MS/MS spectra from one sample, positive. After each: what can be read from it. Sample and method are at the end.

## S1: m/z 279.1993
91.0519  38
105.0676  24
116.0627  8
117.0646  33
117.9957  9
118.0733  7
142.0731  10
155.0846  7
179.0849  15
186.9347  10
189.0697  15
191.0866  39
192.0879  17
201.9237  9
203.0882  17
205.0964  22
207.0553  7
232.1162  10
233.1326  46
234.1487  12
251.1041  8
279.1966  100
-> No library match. No confident formula. RT 4.8 min.

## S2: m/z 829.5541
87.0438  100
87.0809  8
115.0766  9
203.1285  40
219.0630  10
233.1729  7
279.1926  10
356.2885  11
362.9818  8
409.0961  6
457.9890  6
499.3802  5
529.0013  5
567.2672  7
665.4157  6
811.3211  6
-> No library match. No confident formula. Low-mass fragments fit 87.0809 C5H11O+, 87.0438 C4H7O2+. RT 6.9 min.

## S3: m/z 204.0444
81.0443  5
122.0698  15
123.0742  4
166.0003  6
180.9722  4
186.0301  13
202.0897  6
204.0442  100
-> Tentative composition C6H10N3O3S+. May be an in-source fragment. RT 2.5 min.

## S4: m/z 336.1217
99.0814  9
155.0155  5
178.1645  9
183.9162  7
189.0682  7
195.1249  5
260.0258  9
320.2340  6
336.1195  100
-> The ion is C18H19NNaO4+. Another ion of the same compound would help confirm this. RT 5.0 min.

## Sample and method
Species named by the depositors: Homo sapiens
Instrument: maXis
Study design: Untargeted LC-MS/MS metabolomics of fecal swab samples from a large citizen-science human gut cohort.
Project: AmericanGut3K dataset
